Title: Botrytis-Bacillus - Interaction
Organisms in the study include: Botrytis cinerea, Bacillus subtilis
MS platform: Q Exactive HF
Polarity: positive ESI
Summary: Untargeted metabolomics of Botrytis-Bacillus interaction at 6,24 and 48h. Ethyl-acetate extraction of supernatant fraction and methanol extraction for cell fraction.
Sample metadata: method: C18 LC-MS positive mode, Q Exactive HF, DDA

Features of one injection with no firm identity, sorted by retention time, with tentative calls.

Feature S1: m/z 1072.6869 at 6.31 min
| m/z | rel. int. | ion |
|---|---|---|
| 320.2306 | 8 |  |
| 334.2462 | 9 |  |
| 391.2668 | 10 | C16H35N6O5+ |
| 405.2830 | 13 |  |
| 463.2536 | 4 |  |
| 477.2678 | 5 |  |
| 481.2648 | 7 |  |
| 495.2778 | 10 |  |
| 594.3468 | 5 |  |
| 608.3622 | 6 |  |
| 685.4861 | 10 |  |
| 707.4320 | 4 |  |
| 721.4473 | 6 |  |
| 756.5248 | 12 |  |
| 828.5068 | 9 |  |
| 846.5176 | 8 |  |
| 959.6014 | 10 |  |
| 1072.6875 | 100 | C54H95N7NaO13+ (precursor) |
Call: Likely Surfactin D, CC(C)CCCCCCCCCCC1CC(=O)NC(CCC(=O)O)C(=O)NC(CC(C)C)C(=O)NC(CC(C)C)C(=O)NC(C(C)C)C(=O)NC(CC(=O)O)C(=O)NC(CC(C)C)C(=O)NC(CC(C)C)C(=O)O1 or a close isomer (C54H95N7O13, [M+Na]+).
Structure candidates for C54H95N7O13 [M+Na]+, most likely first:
Surfactin D, CC(C)CCCCCCCCCCC1CC(=O)NC(CCC(=O)O)C(=O)NC(CC(C)C)C(=O)NC(CC(C)C)C(=O)NC(C(C)C)C(=O)NC(CC(=O)O)C(=O)NC(CC(C)C)C(=O)NC(CC(C)C)C(=O)O1 0.32
CCC(C)CCCCCCCCC1CC(=O)NC(CCC(=O)OC)C(=O)NC(CC(C)C)C(=O)NC(CC(C)C)C(=O)NC(C(C)C)C(=O)NC(CC(=O)O)C(=O)NC(CC(C)C)C(=O)NC(CC(C)C)C(=O)O1 0.09
CCCC1NC(=O)C(CCC(=O)O)NC(=O)CC(CCCCCCCCCCCC(C)C)OC(=O)C(C(C)C)NC(=O)C(CC(C)C)NC(=O)C(CC(=O)O)NC(=O)C(CC(C)C)NC(=O)C(CC(C)C)NC1=O 0.07
CCC(C)C1NC(=O)C(CC(C)C)NC(=O)C(CC(=O)O)NC(=O)C(C(C)C)NC(=O)C(CC(C)C)NC(=O)C(CC(C)C)NC(=O)C(CCC(=O)O)NC(=O)CC(CCCCCCCCCCC(C)C)OC1=O (in silico) 0.04
CCC(C)CCCCCCCCC1CC(=O)NC(CCC(=O)OC)C(=O)NC(CC(C)C)C(=O)NC(CC(C)C)C(=O)NC(C(C)C)C(=O)NC(CC(=O)O)C(=O)NC(CC(C)C)C(=O)NC(C(C)CC)C(=O)O1 0.04
something else 0.44

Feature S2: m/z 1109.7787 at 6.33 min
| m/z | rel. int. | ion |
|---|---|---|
| 84.0449 | 19 | C4H6NO+ |
| 86.0969 | 100 | C5H12N+ |
| 102.0554 | 15 | C4H8NO2+ |
| 185.1645 | 6 | C10H21N2O+ |
| 199.1803 | 24 | C11H23N2O+ |
| 201.1232 | 19 | C9H17N2O3+ |
| 217.9469 | 16 |  |
| 227.1748 | 24 |  |
| 229.1186 | 10 | C10H17N2O4+ |
| 328.1868 | 11 | C15H26N3O5+ |
| 342.2014 | 9 |  |
| 352.2491 | 14 |  |
| 370.2583 | 18 |  |
| 441.2699 | 15 |  |
| 465.3320 | 7 |  |
| 483.3429 | 12 |  |
| 596.4236 | 9 |  |
| 685.4506 | 17 |  |
Call: C57H105N8O13+; most likely C57H101N7O13 as [M+NH4]+. No structure assigned.

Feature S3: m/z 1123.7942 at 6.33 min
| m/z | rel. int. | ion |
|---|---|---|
| 84.0450 | 20 | C4H6NO+ |
| 86.0969 | 100 | C5H12N+ |
| 102.0551 | 14 | C4H8NO2+ |
| 199.1806 | 26 | C11H23N2O+ |
| 201.1234 | 22 | C9H17N2O3+ |
| 220.0900 | 27 |  |
| 227.1750 | 24 | C12H23N2O2+ |
| 229.1177 | 12 | C8H15N5O3+• |
| 245.1846 | 9 | C8H21N8O+ |
| 328.1869 | 13 | C15H26N3O5+ |
| 342.2013 | 12 |  |
| 366.2618 | 14 |  |
| 384.2741 | 16 |  |
| 441.2699 | 14 |  |
| 479.3464 | 9 |  |
| 497.3573 | 14 |  |
| 610.4424 | 10 |  |
| 685.4453 | 21 |  |
Call: C58H107N8O13+; most likely C58H103N7O13 as [M+NH4]+. No structure assigned.

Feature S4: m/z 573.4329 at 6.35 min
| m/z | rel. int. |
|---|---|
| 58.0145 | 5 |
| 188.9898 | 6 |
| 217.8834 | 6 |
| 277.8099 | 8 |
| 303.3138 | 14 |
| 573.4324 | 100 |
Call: The ion is C30H62NaO8+. Another ion of the same compound would help confirm this.

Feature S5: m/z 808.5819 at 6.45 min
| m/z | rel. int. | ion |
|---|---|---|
| 57.0704 | 6 | C4H9+ |
| 67.0551 | 6 | C5H7+ |
| 69.0704 | 9 | C5H9+ |
| 81.0704 | 6 | C6H9+ |
| 83.0861 | 13 | C6H11+ |
| 86.0969 | 46 | C5H12N+ |
| 95.0861 | 12 | C7H11+ |
| 100.1124 | 14 | C6H14N+ |
| 109.1014 | 7 | C8H13+ |
| 146.9819 | 100 | C2H5NaO4P+ |
| 164.9928 | 8 | C2H7NaO5P+ |
| 224.1725 | 11 |  |
| 224.1935 | 5 |  |
| 603.5332 | 20 | C37H72NaO4+ |
| 624.1496 | 5 |  |
| 625.5154 | 35 |  |
| 749.5123 | 10 | C41H75NaO8P+ |
Call: Ion formula probably C44H84NNaO8P+. Class: Glycerophospholipids.

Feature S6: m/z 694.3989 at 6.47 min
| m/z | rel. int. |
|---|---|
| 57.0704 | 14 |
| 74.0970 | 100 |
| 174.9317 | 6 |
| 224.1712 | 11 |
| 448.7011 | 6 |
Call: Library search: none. No formula scored well. Fragments with one fitting formula: 74.0970 C4H12N+, 57.0704 C4H9+.

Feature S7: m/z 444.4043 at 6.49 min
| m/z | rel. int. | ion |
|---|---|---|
| 57.0706 | 11 | C4H9+ |
| 74.0970 | 100 | C4H12N+ |
| 132.0336 | 2 |  |
| 211.0758 | 2 |  |
| 334.3544 | 2 |  |
Call: The ion is C26H54NO4+. A better scan would help confirm this.
Structure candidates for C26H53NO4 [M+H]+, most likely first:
(1-hydroxy-3-octadecoxypropan-2-yl) N-butylcarbamate, CCCCCCCCCCCCCCCCCCOCC(CO)OC(=O)NCCCC 0.12
something else 0.88

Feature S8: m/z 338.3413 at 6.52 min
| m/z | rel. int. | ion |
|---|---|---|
| 55.0549 | 40 | C4H7+ |
| 57.0705 | 74 | C4H9+ |
| 69.0705 | 100 | C5H9+ |
| 71.0861 | 53 | C5H11+ |
| 81.0704 | 49 | C6H9+ |
| 83.0860 | 97 | C6H11+ |
| 85.1016 | 26 | C6H13+ |
| 95.0860 | 45 | C7H11+ |
| 97.0652 | 23 | C6H9O+ |
| 97.1016 | 80 | C7H13+ |
| 100.0761 | 28 | C5H10NO+ |
| 107.0858 | 23 | C8H11+ |
| 109.1014 | 29 | C8H13+ |
| 111.1171 | 33 | C8H15+ |
| 114.0915 | 28 | C6H12NO+ |
| 121.1013 | 28 | C9H13+ |
| 135.1168 | 32 | C10H15+ |
| 338.3418 | 35 | C22H44NO+ (precursor) |
Call: C22H44NO+; most likely C22H43NO as [M+H]+. No structure assigned.
